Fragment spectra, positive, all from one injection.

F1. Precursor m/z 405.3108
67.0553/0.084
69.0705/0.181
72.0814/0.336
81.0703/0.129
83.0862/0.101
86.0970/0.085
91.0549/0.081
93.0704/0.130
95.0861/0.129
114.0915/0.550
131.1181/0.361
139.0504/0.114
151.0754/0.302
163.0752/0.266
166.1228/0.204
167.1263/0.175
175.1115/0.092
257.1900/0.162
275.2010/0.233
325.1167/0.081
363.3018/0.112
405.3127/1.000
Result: Losses from the precursor: C2H2O to 363.3018. Ranked ion formulas (unconfirmed): C24H41N2O3+ (92% of fragment height). Top candidate: [M+H]+ of C24H40N2O3. Assuming C24H41N2O3+: assigned ions: 363.3018 C22H39N2O2+, 275.2010 C18H27O2+, 257.1900 C18H25O+, 175.1115 C12H15O+, 166.1228 C10H16NO+, 163.0752 C10H11O2+, 151.0754 C9H11O2+, 139.0504 C6H7N2O2+, 131.1181 C6H15N2O+, 114.0915 C6H12NO+, 95.0861 C7H11+, 93.0704 C7H9+, 91.0549 C7H7+, 86.0970 C5H12N+, 83.0862 C6H11+, 81.0703 C6H9+, 72.0814 C4H10N+, 69.0705 C5H9+, 67.0553 C5H7+. Retention time: 289 s.

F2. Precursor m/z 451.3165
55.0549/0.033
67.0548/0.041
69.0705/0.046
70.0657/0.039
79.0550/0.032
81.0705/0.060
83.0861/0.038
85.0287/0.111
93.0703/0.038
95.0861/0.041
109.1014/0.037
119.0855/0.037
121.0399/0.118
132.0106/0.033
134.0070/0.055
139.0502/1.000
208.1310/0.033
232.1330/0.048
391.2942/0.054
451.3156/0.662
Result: Fragments with one fitting formula: 139.0502 C6H7N2O2+, 85.0287 C4H5O2+, 81.0705 C6H9+. Retention time: 289 s.

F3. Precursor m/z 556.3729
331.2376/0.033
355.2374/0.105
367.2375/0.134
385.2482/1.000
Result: Ranked ion formulas (unconfirmed): C28H56NNaO6P+ (93% of fragment height). Top candidate: [M+Na]+ of C28H56NO6P. Assuming C28H56NNaO6P+: assigned ions: 385.2482 C19H39NaO4P+, 367.2375 C19H37NaO3P+, 355.2374 C18H37NaO3P+. Retention time: 282 s.

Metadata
Organism or sample type: Homo sapiens
Acquired on: Q Exactive
Treatment: anti-inflammatory diet
Clinical group: rheumatoid arthritis
Time: visit T3
Method: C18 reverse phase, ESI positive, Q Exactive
Extract: methanol-water (1:1)
Material: feces
Project: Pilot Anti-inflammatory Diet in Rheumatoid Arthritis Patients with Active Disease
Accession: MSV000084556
